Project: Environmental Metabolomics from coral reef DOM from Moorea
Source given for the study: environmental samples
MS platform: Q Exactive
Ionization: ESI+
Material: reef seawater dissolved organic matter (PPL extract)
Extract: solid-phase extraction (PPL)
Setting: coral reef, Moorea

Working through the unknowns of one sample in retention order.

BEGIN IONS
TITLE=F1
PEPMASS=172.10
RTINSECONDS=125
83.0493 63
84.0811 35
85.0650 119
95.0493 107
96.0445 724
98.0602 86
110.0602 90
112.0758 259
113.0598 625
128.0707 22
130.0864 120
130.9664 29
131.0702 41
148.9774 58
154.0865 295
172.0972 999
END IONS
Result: Formula: undetermined. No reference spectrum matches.

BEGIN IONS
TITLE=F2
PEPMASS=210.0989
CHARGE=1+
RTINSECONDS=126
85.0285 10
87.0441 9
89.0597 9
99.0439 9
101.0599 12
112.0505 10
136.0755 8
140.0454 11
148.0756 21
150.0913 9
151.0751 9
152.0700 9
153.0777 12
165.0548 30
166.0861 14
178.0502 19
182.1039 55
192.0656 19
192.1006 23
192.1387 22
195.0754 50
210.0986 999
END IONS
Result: By mass alone: 150.0913 C9H12NO+, 140.0454 C5H6N3O2+, 112.0505 C4H6N3O+, 101.0599 C5H9O2+, 89.0597 C4H9O2+, 87.0441 C4H7O2+. Formula: undetermined. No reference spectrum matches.

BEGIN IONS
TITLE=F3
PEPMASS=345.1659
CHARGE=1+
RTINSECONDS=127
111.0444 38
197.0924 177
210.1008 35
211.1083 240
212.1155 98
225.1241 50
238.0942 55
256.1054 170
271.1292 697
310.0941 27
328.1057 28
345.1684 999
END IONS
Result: By mass alone: 111.0444 C6H7O2+. Formula: undetermined. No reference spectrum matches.

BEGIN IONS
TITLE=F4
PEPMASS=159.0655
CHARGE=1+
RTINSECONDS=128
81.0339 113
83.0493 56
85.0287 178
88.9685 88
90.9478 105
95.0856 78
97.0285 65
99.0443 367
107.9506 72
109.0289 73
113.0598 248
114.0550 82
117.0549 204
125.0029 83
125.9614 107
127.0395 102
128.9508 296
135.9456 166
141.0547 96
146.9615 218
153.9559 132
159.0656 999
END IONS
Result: By mass alone: 141.0547 C7H9O3+, 127.0395 C6H7O3+, 117.0549 C5H9O3+, 114.0550 C5H8NO2+, 113.0598 C6H9O2+, 99.0443 C5H7O2+, 97.0285 C5H5O2+, 85.0287 C4H5O2+, 83.0493 C5H7O+, 81.0339 C5H5O+. Formula: undetermined. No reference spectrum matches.

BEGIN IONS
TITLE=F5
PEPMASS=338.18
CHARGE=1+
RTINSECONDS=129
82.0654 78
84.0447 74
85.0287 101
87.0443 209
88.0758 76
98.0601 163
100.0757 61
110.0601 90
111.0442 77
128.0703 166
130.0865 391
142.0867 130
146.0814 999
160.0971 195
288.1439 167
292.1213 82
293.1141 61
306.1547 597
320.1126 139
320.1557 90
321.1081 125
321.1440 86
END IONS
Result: By mass alone: 160.0971 C7H14NO3+, 146.0814 C6H12NO3+, 142.0867 C7H12NO2+, 130.0865 C6H12NO2+, 111.0442 C6H7O2+, 110.0601 C6H8NO+, 100.0757 C5H10NO+, 98.0601 C5H8NO+, 88.0758 C4H10NO+, 87.0443 C4H7O2+, 85.0287 C4H5O2+, 84.0447 C4H6NO+, 82.0654 C5H8N+. Formula: undetermined. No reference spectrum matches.

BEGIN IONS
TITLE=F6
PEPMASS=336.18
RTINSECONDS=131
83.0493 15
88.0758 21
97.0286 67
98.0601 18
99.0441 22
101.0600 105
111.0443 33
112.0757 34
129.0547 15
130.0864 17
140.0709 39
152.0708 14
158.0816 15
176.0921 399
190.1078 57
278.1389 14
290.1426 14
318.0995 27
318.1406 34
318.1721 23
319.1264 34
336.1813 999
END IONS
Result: By mass alone: 140.0709 C7H10NO2+, 112.0757 C6H10NO+, 111.0443 C6H7O2+, 101.0600 C5H9O2+, 99.0441 C5H7O2+, 97.0286 C5H5O2+, 88.0758 C4H10NO+. Formula: undetermined. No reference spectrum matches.

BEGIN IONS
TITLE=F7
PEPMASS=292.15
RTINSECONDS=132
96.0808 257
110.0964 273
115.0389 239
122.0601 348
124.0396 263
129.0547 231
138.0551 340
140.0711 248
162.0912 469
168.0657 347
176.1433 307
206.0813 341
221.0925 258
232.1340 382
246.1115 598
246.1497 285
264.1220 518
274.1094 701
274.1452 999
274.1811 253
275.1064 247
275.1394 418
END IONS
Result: By mass alone: 140.0711 C7H10NO2+, 129.0547 C6H9O3+, 115.0389 C5H7O3+, 110.0964 C7H12N+, 96.0808 C6H10N+. Formula: undetermined. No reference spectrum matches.

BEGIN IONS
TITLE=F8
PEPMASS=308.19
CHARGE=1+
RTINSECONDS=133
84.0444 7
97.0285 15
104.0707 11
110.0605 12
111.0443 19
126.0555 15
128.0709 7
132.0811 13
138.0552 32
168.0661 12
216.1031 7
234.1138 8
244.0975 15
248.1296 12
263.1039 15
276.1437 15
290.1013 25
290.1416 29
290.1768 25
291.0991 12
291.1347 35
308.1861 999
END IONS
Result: By mass alone: 132.0811 C9H10N+, 104.0707 C4H10NO2+, 97.0285 C5H5O2+, 84.0444 C4H6NO+. Formula: undetermined. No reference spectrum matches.

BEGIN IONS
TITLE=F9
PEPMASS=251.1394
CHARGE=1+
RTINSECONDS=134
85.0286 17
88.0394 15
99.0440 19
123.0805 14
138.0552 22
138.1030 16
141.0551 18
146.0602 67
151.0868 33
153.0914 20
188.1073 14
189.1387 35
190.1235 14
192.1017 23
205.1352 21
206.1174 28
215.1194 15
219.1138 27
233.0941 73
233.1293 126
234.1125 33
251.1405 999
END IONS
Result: By mass alone: 153.0914 C9H13O2+, 151.0868 C8H11N2O+, 141.0551 C7H9O3+, 138.0552 C7H8NO2+, 123.0805 C8H11O+, 99.0440 C5H7O2+, 88.0394 C3H6NO2+, 85.0286 C4H5O2+. Formula: undetermined. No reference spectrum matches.

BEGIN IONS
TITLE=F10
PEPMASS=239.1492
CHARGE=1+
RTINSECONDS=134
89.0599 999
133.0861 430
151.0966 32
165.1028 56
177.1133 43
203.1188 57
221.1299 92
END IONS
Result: By mass alone: 165.1028 C9H13N2O+, 133.0861 C6H13O3+, 89.0599 C4H9O2+. Formula: undetermined. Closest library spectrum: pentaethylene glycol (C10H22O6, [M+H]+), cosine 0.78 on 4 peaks; too weak to name it.

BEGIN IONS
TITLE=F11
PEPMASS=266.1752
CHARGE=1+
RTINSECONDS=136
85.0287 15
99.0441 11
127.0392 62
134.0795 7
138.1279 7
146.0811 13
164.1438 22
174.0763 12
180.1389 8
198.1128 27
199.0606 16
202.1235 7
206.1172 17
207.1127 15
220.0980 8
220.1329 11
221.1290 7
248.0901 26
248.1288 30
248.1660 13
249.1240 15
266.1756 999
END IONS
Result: By mass alone: 164.1438 C11H18N+, 146.0811 C6H12NO3+, 138.1279 C9H16N+, 127.0392 C6H7O3+, 99.0441 C5H7O2+, 85.0287 C4H5O2+. Formula: undetermined. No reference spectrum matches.

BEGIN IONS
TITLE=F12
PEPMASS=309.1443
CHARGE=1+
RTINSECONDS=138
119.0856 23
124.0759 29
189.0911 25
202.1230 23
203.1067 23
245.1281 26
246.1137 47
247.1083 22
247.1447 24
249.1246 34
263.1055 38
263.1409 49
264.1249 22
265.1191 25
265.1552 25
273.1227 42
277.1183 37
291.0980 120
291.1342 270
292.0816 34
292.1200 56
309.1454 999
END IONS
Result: By mass alone: 124.0759 C7H10NO+, 119.0856 C9H11+. Formula: undetermined. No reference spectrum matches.

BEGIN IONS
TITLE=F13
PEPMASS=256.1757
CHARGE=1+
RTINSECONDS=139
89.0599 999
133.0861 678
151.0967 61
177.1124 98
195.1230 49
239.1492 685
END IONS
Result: By mass alone: 151.0967 C6H15O4+. Formula: undetermined. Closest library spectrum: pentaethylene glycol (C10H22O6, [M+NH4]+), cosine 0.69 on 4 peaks; too weak to name it.

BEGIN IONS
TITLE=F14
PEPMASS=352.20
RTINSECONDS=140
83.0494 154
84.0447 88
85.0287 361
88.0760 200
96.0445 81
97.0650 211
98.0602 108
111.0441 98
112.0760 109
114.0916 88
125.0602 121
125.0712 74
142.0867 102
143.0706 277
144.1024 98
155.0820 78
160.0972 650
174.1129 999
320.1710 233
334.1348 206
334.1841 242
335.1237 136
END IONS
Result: By mass alone: 174.1129 C8H16NO3+, 160.0972 C7H14NO3+, 155.0820 C7H11N2O2+, 144.1024 C7H14NO2+, 143.0706 C7H11O3+, 142.0867 C7H12NO2+, 125.0712 C6H9N2O+, 125.0602 C7H9O2+, 114.0916 C6H12NO+, 112.0760 C6H10NO+, 111.0441 C6H7O2+, 98.0602 C5H8NO+, 97.0650 C6H9O+, 96.0445 C5H6NO+, 88.0760 C4H10NO+, 85.0287 C4H5O2+, 84.0447 C4H6NO+, 83.0494 C5H7O+. Formula: undetermined. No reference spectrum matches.

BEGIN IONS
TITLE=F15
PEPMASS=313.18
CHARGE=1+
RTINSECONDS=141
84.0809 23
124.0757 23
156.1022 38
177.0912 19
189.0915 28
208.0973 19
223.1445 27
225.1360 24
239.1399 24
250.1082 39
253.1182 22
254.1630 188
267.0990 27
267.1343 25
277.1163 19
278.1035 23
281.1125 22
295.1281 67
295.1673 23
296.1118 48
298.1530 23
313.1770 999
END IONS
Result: By mass alone: 124.0757 C7H10NO+, 84.0809 C5H10N+. Formula: undetermined. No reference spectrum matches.
